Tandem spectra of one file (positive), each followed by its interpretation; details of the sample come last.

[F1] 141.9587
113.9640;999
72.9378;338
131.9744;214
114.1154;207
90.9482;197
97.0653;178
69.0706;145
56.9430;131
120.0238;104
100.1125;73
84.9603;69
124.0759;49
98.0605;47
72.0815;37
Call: Likely inorganic or metal-containing ion. Eluted at 24 s.

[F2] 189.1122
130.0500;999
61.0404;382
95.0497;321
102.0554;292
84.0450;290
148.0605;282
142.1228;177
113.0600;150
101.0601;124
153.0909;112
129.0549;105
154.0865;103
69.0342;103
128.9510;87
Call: Ion C9H17O4+, likely [M+H]+ of C9H16O4; structure open. Some main peaks are unassigned, so the spectrum may be mixed. Eluted at 27 s.

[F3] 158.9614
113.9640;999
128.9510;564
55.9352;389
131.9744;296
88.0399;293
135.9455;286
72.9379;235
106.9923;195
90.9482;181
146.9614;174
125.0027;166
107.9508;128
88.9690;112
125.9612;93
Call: Likely inorganic or metal-containing ion. Eluted at 27 s.

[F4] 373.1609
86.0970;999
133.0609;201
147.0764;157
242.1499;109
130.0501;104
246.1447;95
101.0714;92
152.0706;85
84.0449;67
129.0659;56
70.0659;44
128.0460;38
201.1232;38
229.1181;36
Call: Low-mass fragments fit 152.0706 C8H10NO2+, 130.0501 C5H8NO3+, 129.0659 C5H9N2O2+, 101.0714 C4H9N2O+, 86.0970 C5H12N+, 84.0449 C4H6NO+. Tentative formulas, best first: C16H25N2O8+, score 0.15. Eluted at 28 s.

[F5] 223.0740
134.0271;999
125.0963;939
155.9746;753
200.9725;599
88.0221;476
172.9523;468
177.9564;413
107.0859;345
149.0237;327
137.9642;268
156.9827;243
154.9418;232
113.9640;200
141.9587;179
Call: [M+H]+ of C7H14N2O4S, probably Cystathionine, NC(CCSCC(N)C(=O)O)C(=O)O. Some main peaks are unassigned, so the spectrum may be mixed. Eluted at 29 s.

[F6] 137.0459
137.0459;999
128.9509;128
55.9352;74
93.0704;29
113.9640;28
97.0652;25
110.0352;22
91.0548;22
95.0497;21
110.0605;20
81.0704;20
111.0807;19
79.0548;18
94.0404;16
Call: Ion C5H5N4O+, likely [M+H]+ of C5H4N4O; structure open. Eluted at 29 s.

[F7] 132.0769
90.0555;999 (C3H8NO2+ (CH2N2 lost))
86.0970;766
132.0769;675 (C4H10N3O2+ (precursor))
74.0243;533 (C2H4NO2+ (C2H6N2 lost))
88.0399;386 (C3H6NO2+ (CH4N2 lost))
103.0546;344
72.9378;184
104.0580;181
113.9640;140
90.9482;61
87.1003;60
116.0345;51
91.0588;50
122.0194;26
Call: [M+H]+ of C4H9N3O2, probably Creatine, CN(CC(=O)O)C(=N)N. Likely class: Carboxylic acids and derivatives. Eluted at 30 s.
Possible structures for C4H9N3O2 [M+H]+ (probability): Creatine, CN(CC(=O)O)C(=N)N: 0.85; other: 0.15

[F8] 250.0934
136.0618;999 (C5H6N5+)
222.0437;482
178.0538;149
240.0542;138
250.0935;129 (C10H12N5O3+ (precursor))
137.0459;102 (C5H5N4O+)
56.9656;101
204.0332;74
137.0651;73
176.0385;51
223.0474;45
187.9168;44
232.0827;44 (C10H10N5O2+ (H2O lost))
122.0272;43
Call: Ion formula C10H12N5O3+; adduct and structure open. A better scan would help confirm this. Eluted at 30 s.
Possible structures (probability): Adenosine, Nc1ncnc2c1ncn2C1OC(CO)C(O)C1O as [M+H-H2O]+: 0.30; Nc1ncnc2c1ncn2C1OC(CO)=CC1O as [M+H]+: 0.06; 5-(6-aminopurin-9-yl)-3-hydroxyoxolane-2-carbaldehyde, Nc1ncnc2c1ncn2C1CC(O)C(C=O)O1 as [M+H]+: 0.04; other: 0.60

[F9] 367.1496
120.0810;999 (C8H10N+)
166.0863;946 (C9H12NO2+)
136.0757;269 (C8H10NO+)
230.0811;265 (C13H12NO3+)
229.0967;206
144.0808;162 (C10H10N+)
247.1078;155 (C13H15N2O3+)
182.0804;105
141.0659;88 (C6H9N2O2+)
202.0858;84
184.0757;84 (C12H10NO+)
167.0898;82
187.0714;78 (C7H11N2O4+)
222.0440;77
Call: Ion C17H23N2O7+, likely [M+H]+ of C17H22N2O7; structure open. Eluted at 31 s.
Possible structures for C17H22N2O7 [M+H]+ (probability): Tryptophan 2-C-mannoside, NC(Cc1c(C2OC(CO)C(O)C(O)C2O)[nH]c2ccccc12)C(=O)O: 0.28; 1-beta-D-Glucopyranosyl-L-tryptophan, NC(Cc1cn(C2OC(CO)C(O)C(O)C2O)c2ccccc12)C(=O)O: 0.07; other: 0.65

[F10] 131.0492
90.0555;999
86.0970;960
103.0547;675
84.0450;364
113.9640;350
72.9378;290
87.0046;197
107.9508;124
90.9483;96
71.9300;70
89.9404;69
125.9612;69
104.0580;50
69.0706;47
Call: Precursor loses CO to 103.0547. Low-mass fragments fit 103.0547 C8H7+. Eluted at 32 s.

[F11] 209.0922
187.9168;999
94.0656;841 (C6H8N+)
192.0656;519 (C10H10NO3+ (NH3 lost))
146.0600;496 (C9H8NO+ (CH5NO2 lost))
174.0551;359 (C10H8NO2+ (H2O + NH3 lost))
136.0758;313 (C8H10NO+ (C2H3NO2 lost))
205.9272;307
150.0551;305 (C8H8NO2+ (C2H5NO lost))
120.0447;200 (C7H6NO+ (C3H7NO2 lost))
204.9690;152
149.0600;146 (C9H9O2+ (CH4N2O lost))
164.0709;133 (C9H10NO2+ (CH3NO lost))
118.0655;116 (C8H8N+ (C2H5NO3 lost))
74.0245;111 (C2H4NO2+)
Call: Kynurenine, Nc1ccccc1C(=O)CC(N)C(=O)O; C10H12N2O3, [M+H]+. No standard was run. Likely class: Organooxygen compounds. Eluted at 32 s.
Possible structures for C10H12N2O3 [M+H]+ (probability): Kynurenine, Nc1ccccc1C(=O)CC(N)C(=O)O: 0.99; other: 0.01

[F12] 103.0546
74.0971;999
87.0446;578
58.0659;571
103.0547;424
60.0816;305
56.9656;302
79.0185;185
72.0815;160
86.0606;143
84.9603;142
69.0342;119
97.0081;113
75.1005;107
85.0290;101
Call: Ion formula probably C8H7+. This spectrum alone may not be enough to confirm it. Eluted at 32 s.

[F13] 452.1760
115.0393;999 (C5H7O3+)
97.0290;538 (C5H5O2+)
141.0546;485 (C7H9O3+)
87.0446;378 (C4H7O2+)
69.0342;366 (C4H5O+)
133.0498;355 (C5H9O4+)
109.0288;303 (C6H5O2+)
85.0290;276 (C4H5O2+)
165.0549;263 (C9H9O3+)
177.0546;117 (C10H9O3+)
150.0762;95 (C5H12NO4+)
237.0761;91 (C12H13O5+)
73.0291;89 (C3H5O2+)
57.0343;80 (C3H5O+)
Call: [M+NH4]+ of C18H26O12; a weak lead is COc1cc(OC2OC(COC3OCC(O)(CO)C3O)C(O)C(O)C2O)ccc1O or something close to it. Eluted at 32 s.
Possible structures for C18H26O12 [M+NH4]+ (probability): COc1cc(OC2OC(COC3OCC(O)(CO)C3O)C(O)C(O)C2O)ccc1O: 0.32; COc1cc(OC2OC(CO)C(O)C(O)C2OC2OCC(O)(CO)C2O)ccc1O: 0.05; other: 0.63

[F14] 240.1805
195.1228;999 (C8H19O5+ (C2H7N lost))
89.0603;547 (C4H9O2+)
133.0860;278
224.0894;248
193.9300;197
153.0522;185
112.0373;160
142.9481;121
196.1260;99
211.9404;91
177.1122;74 (C8H17O4+ (C2H9NO lost))
151.0964;73 (C6H15O4+ (C4H11NO lost))
170.9140;71
188.9247;63
Call: Tentatively 3,6,9,12-Tetraoxatetradecan-1-ol, CCOCCOCCOCCOCCO (C10H22O5, [M+NH4]+). Likely class: Organooxygen compounds. Eluted at 34 s.
Possible structures for C10H22O5 [M+NH4]+ (probability): 3,6,9,12-Tetraoxatetradecan-1-ol, CCOCCOCCOCCOCCO: 0.60; other: 0.40

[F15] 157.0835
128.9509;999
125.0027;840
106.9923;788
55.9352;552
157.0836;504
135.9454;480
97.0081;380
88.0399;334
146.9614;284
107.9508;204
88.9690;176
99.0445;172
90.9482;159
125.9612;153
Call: Ion formula probably C6H14NaO3+. Another ion of the same compound would help confirm this. Some main peaks are unassigned, so the spectrum may be mixed. Eluted at 34 s.

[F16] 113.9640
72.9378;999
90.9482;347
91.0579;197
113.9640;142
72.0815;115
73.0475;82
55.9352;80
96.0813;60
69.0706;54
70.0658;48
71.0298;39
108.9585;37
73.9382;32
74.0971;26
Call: Probably not a sample metabolite as such: iron adduct ion, FeC2H4NO+. Eluted at 35 s.

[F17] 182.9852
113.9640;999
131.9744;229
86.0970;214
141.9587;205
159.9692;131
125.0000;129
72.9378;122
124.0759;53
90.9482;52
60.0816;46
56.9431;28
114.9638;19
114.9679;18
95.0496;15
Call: Likely inorganic or metal-containing ion. Eluted at 35 s.

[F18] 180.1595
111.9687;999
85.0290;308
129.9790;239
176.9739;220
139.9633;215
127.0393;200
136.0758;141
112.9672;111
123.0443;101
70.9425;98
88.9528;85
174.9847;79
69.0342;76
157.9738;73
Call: Likely inorganic or metal-containing ion. A better scan would help confirm this. Eluted at 36 s.

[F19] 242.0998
242.0997;999 (C9H17NNaO5+ (precursor))
112.0372;106 (C3H7NNaO2+)
224.0891;88 (C9H15NNaO4+ (H2O lost))
98.9847;84
153.0521;74 (C6H10NaO3+ (C3H7NO2 lost))
109.0286;46 (C6H5O2+)
97.0289;26 (C5H5O2+)
127.0392;25 (C6H7O3+)
99.0444;24 (C5H7O2+)
147.0805;16
97.0653;16 (C6H9O+)
172.9523;16
171.0629;15 (C6H12NaO4+ (C3H5NO lost))
109.0650;14 (C7H9O+)
Call: [M+Na]+ of C9H17NO5, probably pantothenic acid, CC(C)(CO)C(O)C(=O)NCCC(=O)O. Eluted at 37 s.
Possible structures for C9H17NO5 [M+Na]+ (probability): pantothenic acid, CC(C)(CO)C(O)C(=O)NCCC(=O)O: 0.77; other: 0.23

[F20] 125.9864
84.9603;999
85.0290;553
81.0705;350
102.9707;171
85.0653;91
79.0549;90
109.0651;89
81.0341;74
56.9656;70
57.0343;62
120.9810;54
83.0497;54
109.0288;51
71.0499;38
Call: Probably not a sample metabolite as such: calcium adduct ion, CaC3H4NO2+. Eluted at 37 s.

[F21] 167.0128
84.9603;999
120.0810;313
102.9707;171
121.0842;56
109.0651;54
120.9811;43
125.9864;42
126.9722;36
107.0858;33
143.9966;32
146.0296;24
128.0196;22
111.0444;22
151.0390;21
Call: Probably not a sample metabolite as such: calcium adduct ion, CaC5H7N2O2+. Eluted at 37 s.

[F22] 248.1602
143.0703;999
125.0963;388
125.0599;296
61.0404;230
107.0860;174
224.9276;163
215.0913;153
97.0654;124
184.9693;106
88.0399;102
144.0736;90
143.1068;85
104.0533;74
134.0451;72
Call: Low-mass fragments fit 143.1068 C8H15O2+, 143.0703 C7H11O3+, 97.0654 C6H9O+, 88.0399 C3H6NO2+. Tentative formulas, best first: C10H22N3O4+, score 0.31. Eluted at 38 s.

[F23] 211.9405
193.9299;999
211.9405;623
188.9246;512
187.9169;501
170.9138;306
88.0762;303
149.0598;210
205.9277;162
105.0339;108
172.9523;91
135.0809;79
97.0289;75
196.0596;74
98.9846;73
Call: Likely inorganic or metal-containing ion. Eluted at 38 s.

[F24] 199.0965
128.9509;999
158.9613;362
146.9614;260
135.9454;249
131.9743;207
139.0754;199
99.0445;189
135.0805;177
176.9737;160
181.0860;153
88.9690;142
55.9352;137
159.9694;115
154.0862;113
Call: Ion formula C10H15O4+; adduct and structure open. A better scan would help confirm this. Some main peaks are unassigned, so the spectrum may be mixed. Eluted at 40 s.

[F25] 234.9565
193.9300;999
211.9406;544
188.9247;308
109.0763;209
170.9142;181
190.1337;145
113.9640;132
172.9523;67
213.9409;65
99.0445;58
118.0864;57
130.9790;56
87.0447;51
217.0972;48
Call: Likely inorganic or metal-containing ion. Eluted at 41 s.

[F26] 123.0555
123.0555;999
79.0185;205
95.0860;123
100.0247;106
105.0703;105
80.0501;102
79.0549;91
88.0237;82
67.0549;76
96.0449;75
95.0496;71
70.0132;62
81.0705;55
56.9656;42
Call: [M+H]+ of C6H6N2O, probably Nicotinamide, NC(=O)c1cccnc1. Eluted at 41 s.

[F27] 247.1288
86.0970;999 (C5H12N+)
132.1020;894 (C6H14NO2+)
201.1233;641 (C9H17N2O3+ (CH2O2 lost))
88.0399;621 (C3H6NO2+)
141.1022;357 (C7H13N2O+)
166.0863;334 (C9H12NO2+ (CH7NO3 lost))
212.0917;268 (C10H14NO4+ (H2O + NH3 lost))
187.1077;230 (C8H15N2O3+ (C2H4O2 lost))
247.1291;158 (C10H19N2O5+ (precursor))
183.1129;143 (C9H15N2O2+ (CH2O2 + H2O lost))
69.0706;106 (C5H9+)
110.0239;101 (C5H4NO2+)
133.1053;85
229.1184;77 (C10H17N2O4+ (H2O lost))
Call: Ion C10H19N2O5+, likely [M+H]+ of C10H18N2O5; structure open. Likely class: Carboxylic acids and derivatives. Eluted at 41 s.
Possible structures for C10H18N2O5 [M+H]+ (probability): aspartylleucine, CC(C)CC(NC(=O)C(N)CC(=O)O)C(=O)O: 0.30; Asp-Ile, CCC(C)C(NC(=O)C(N)CC(=O)O)C(=O)O: 0.23; other: 0.47

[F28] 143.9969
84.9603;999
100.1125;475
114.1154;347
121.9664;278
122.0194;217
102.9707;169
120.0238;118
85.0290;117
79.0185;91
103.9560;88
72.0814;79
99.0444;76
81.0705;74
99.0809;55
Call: Likely inorganic or metal-containing ion. A better scan would help confirm this. Eluted at 42 s.

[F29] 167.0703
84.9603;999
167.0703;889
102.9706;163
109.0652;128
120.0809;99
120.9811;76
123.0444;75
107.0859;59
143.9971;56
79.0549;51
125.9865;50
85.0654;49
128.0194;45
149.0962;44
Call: Ion C9H11O3+, likely [M+H]+ of C9H10O3; structure open. Eluted at 43 s.

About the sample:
Source: Homo sapiens
Acquired on: Q Exactive
Study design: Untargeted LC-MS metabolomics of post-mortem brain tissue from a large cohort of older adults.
Material: brain tissue
Dataset: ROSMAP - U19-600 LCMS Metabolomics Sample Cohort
Tags: brain
